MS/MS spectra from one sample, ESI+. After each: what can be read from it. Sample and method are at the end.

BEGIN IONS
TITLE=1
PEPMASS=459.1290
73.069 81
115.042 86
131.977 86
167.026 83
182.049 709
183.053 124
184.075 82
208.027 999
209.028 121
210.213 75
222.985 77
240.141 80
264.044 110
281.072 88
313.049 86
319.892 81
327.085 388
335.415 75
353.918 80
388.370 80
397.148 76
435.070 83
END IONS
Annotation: Likely formula C16H22N6O8S ([M+H]+, ion C16H23N6O8S+). Class: Purine nucleosides. Confidence 0.76. Retention 2.8 min.
Peaks:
  397.148 C15H21N6O7+ (loss of CH2OS)
  240.141 C13H22NOS+
Chance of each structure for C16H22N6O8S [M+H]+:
  CSc1nc(NC(=O)NC(C(=O)O)C(C)O)c2ncn(C3OC(CO)C(O)C3O)c2n1 (45%)
  CC(O)C(NC(=O)NC1(C)N=CC2=NC(=S)N(C3OC(CO)C(O)C3O)C2=N1)C(=O)O (3%)
  none of these (52%)

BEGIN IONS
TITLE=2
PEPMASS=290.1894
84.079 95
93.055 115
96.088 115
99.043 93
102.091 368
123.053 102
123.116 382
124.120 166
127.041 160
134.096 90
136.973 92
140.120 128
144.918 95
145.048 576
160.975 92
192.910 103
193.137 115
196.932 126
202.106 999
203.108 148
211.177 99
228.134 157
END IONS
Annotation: By mass alone: 84.079 C5H10N+. No formula scored well. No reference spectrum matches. Retention 3.0 min.

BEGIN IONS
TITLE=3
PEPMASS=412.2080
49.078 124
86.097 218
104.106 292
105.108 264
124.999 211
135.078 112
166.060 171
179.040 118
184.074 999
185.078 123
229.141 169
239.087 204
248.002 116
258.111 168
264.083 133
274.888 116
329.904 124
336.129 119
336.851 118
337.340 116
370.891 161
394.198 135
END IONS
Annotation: Losses from the precursor: H2O to 394.198. By mass alone: 104.106 C5H14NO+, 86.097 C5H12N+. Commonly read as 104.106 (choline), though other structures fit. Ranked ion formulas (unconfirmed): C19H30N3O7+ (65% of fragment height). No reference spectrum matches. Retention 3.0 min.

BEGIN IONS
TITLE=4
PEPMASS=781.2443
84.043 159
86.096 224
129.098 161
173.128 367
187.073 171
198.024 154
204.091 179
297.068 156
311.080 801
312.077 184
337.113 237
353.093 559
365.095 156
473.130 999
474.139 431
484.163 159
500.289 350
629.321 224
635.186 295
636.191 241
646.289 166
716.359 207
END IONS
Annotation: Losses from the precursor: C6H10O4 to 635.186. By mass alone: 86.096 C5H12N+. Commonly read as 86.096 (leucine or isoleucine immonium), though other structures fit. No formula scored well. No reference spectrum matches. Retention 3.2 min.

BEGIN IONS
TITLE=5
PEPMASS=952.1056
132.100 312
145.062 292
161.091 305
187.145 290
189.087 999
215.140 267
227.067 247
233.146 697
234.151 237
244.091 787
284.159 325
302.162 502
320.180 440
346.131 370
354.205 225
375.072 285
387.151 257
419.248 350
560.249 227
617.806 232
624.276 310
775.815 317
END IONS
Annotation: No formula scored well. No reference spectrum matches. Retention 3.2 min.

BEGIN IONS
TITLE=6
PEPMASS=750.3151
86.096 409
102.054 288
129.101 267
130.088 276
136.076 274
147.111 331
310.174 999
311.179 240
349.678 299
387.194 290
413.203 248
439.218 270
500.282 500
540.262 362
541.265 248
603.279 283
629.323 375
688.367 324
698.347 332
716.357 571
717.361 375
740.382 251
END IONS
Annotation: By mass alone: 147.111 C6H15N2O2+, 130.088 C6H12NO2+, 102.054 C4H8NO2+, 86.096 C5H12N+. Commonly read as 86.096 (leucine or isoleucine immonium), though other structures fit. No formula scored well. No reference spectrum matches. Retention 3.3 min.

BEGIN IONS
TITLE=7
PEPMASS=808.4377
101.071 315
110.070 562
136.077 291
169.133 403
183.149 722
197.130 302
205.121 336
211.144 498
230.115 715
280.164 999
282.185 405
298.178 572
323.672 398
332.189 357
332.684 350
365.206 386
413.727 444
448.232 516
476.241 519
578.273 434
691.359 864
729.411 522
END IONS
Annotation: By mass alone: 101.071 C4H9N2O+. No formula scored well. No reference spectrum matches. Retention 3.7 min.

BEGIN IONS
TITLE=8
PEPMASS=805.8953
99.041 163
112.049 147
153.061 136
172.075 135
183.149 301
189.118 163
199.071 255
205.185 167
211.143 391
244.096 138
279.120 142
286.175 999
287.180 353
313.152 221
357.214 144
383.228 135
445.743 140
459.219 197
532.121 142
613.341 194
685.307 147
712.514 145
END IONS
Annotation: By mass alone: 112.049 C4H6N3O+. No formula scored well. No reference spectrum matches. Retention 3.8 min.

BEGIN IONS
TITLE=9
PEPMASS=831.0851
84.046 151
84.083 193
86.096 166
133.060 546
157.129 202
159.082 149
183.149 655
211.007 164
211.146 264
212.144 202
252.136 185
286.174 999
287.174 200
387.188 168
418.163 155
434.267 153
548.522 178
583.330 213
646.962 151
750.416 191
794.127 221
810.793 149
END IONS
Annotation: By mass alone: 86.096 C5H12N+. Commonly read as 86.096 (leucine or isoleucine immonium), though other structures fit. No formula scored well. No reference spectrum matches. Retention 3.9 min.

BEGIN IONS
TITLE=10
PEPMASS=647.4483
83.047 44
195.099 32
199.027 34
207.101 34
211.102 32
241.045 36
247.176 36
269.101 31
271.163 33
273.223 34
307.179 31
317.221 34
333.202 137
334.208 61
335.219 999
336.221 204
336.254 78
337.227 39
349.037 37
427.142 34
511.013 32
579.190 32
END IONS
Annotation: Tentative composition C36H64NaO8+. The call may need more than this one scan. Confidence 0.59. Retention 5.8 min.
Peaks:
  83.047 C3H8NaO+

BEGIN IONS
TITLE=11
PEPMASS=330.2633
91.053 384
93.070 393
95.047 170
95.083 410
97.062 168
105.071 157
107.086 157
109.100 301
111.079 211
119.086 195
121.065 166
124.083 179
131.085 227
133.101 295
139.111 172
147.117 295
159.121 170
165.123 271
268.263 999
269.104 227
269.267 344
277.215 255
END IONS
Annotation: Tentative composition C18H36NO4+. Confidence 0.66. Retention 5.9 min.
Peaks:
  277.215 C18H29O2+ (loss of 2 H2O + NH3)
  268.263 C17H34NO+ (loss of CH2O3)
  147.117 C11H15+
  139.111 C9H15O+
  133.101 C10H13+
  131.085 C10H11+
  121.065 C8H9O+
  119.086 C9H11+
  111.079 C7H11O+
  109.100 C8H13+
  107.086 C8H11+
  105.071 C8H9+
  95.047 C6H7O+
  93.070 C7H9+
  91.053 C7H7+

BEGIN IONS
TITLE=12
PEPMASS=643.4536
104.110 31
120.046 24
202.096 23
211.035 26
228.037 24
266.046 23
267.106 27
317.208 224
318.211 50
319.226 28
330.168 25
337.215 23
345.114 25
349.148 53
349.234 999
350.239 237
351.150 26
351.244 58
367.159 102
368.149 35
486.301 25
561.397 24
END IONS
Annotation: No formula scored well. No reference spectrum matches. Retention 6.9 min.

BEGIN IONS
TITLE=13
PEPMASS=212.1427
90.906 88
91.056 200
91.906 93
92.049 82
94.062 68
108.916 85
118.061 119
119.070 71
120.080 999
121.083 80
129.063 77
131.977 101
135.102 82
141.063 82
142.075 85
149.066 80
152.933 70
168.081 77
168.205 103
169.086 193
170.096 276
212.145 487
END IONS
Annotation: Likely formula C15H17N ([M+H]+, ion C15H18N+). Confidence 0.79. Retention 7.0 min.
Peaks:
  212.145 C15H18N+ precursor
  170.096 C12H12N+ (loss of C3H6)
  168.081 C12H10N+ (loss of C3H8)
  120.080 C8H10N+ (loss of C7H8)
  92.049 C6H6N+
  91.056 C7H7+
Chance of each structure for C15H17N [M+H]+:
  N-phenyl-4-propan-2-ylaniline, CC(C)c1ccc(Nc2ccccc2)cc1 (15%)
  none of these (85%)

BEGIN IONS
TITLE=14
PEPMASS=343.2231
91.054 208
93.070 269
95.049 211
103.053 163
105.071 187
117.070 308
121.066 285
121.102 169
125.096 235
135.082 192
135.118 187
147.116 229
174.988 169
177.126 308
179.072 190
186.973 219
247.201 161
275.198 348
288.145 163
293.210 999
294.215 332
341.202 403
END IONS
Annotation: By mass alone: 135.118 C10H15+, 121.102 C9H13+, 93.070 C7H9+. No formula scored well. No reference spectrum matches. Retention 7.1 min.

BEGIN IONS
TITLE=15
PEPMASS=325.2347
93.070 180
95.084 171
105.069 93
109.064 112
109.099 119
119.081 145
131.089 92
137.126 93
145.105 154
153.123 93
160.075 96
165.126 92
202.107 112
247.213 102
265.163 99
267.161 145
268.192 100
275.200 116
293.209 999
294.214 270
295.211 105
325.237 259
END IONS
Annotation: Tentative composition C17H34NaO4+. This ion alone may not settle the call. Confidence 0.75. Retention 7.2 min.
Peaks:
  325.237 C17H34NaO4+ precursor
  293.209 C16H30NaO3+ (loss of CH4O)
  93.070 C7H9+

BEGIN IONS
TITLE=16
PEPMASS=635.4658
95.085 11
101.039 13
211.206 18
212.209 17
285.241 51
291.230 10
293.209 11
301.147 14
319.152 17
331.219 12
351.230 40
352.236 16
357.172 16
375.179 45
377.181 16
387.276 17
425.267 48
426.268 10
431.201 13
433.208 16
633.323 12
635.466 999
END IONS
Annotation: [M+H]+ of C34H67O8P; a weak lead is CCCCCCCCCCCCCCCC(=O)OC(COC(=O)CCCCCCCCCCCCC)COP(=O)(O)OC or something close to it. Retention 7.2 min.

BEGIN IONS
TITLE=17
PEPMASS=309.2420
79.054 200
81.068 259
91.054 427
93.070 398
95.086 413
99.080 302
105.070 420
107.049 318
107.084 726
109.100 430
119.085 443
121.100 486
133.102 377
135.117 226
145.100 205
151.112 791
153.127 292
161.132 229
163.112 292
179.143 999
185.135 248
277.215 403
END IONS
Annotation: Tentatively the lipid FA 18:3;O methyl ester (C19H32O3, [M+H]+). Confidence 0.69. Retention 7.7 min.
Peaks:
  277.215 C18H29O2+ (loss of CH4O)
  179.143 C12H19O+
  163.112 C11H15O+
  161.132 C12H17+
  153.127 C10H17O+
  151.112 C10H15O+
  145.100 C11H13+
  135.117 C10H15+
  133.102 C10H13+
  121.100 C9H13+
  119.085 C9H11+
  109.100 C8H13+
  107.084 C8H11+
  107.049 C7H7O+
  105.070 C8H9+
  99.080 C6H11O+
  95.086 C7H11+
  93.070 C7H9+
  91.054 C7H7+
  79.054 C6H7+

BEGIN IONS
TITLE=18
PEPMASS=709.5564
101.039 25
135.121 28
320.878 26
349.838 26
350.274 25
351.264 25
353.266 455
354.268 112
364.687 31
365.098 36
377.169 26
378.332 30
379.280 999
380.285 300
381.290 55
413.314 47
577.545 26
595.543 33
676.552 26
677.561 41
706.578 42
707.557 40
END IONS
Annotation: Ranked ion formulas (unconfirmed): C42H78O6P+ (80% of fragment height). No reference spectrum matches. Retention 8.1 min.

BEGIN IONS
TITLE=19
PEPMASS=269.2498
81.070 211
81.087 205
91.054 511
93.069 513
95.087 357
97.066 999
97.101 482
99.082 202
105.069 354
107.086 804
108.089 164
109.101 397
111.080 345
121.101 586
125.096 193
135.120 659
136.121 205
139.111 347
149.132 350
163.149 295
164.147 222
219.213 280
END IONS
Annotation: Tentative composition C17H33O2+. Confidence 0.78. Retention 8.9 min.
Peaks:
  219.213 C16H27+ (loss of CH6O2)
  139.111 C9H15O+
  125.096 C8H13O+
  121.101 C9H13+
  111.080 C7H11O+
  109.101 C8H13+
  107.086 C8H11+
  105.069 C8H9+
  99.082 C6H11O+
  97.101 C7H13+
  97.066 C6H9O+
  95.087 C7H11+
  93.069 C7H9+
  91.054 C7H7+
  81.070 C6H9+

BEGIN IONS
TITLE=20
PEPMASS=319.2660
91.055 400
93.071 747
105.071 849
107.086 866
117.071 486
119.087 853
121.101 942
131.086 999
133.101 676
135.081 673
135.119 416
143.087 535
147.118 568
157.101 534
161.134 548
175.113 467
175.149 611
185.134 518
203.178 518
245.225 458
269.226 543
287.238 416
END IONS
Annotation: Tentatively the lipid FA 20:4 methyl ester (C21H34O2, [M+H]+). Confidence 0.58. Retention 8.9 min.
Peaks:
  287.238 C20H31O+ (loss of CH4O)
  269.226 C20H29+ (loss of CH6O2)
  245.225 C18H29+ (loss of C3H6O2)
  203.178 C15H23+
  175.149 C13H19+
  175.113 C12H15O+
  161.134 C12H17+
  157.101 C12H13+
  147.118 C11H15+
  143.087 C11H11+
  135.081 C9H11O+
  133.101 C10H13+
  131.086 C10H11+
  121.101 C9H13+
  119.087 C9H11+
  117.071 C9H9+
  107.086 C8H11+
  105.071 C8H9+
  93.071 C7H9+
  91.055 C7H7+

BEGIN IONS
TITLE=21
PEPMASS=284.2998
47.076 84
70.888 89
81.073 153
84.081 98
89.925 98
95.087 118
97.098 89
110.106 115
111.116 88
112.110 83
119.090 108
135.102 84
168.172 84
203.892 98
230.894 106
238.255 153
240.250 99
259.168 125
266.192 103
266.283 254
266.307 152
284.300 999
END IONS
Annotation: By mass alone: 84.081 C5H10N+. Commonly read as 84.081 (lysine or pipecolate immonium), though other structures fit. No formula scored well. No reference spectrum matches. Retention 9.2 min.

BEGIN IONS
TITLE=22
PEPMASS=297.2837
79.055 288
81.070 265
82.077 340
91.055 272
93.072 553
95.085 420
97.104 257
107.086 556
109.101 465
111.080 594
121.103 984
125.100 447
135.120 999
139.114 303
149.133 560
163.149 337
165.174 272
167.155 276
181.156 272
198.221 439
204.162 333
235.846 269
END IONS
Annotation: By mass alone: 79.055 C6H7+. No formula scored well. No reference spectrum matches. Retention 9.4 min.

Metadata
Species: Homo sapiens
MS platform: maXis
Preparation in this study: Breast milk extracted with methanol or ethanol at 50% or 80%; C18 RP-UHPLC on Bruker maXis Impact, positive-mode LC-MS/MS.
Study design: Human breast milk was extracted with different solvents (methanol and ethanol at 50% and 80%) to compare extraction efficiency. Samples were analysed by C18 reversed-phase UHPLC-MS/MS in positive mode.
Extract: 50% methanol
Material: breast milk
Method: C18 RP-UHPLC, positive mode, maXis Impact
Project: Breast Milk metabolomics - Solvent Screen - take 2
MassIVE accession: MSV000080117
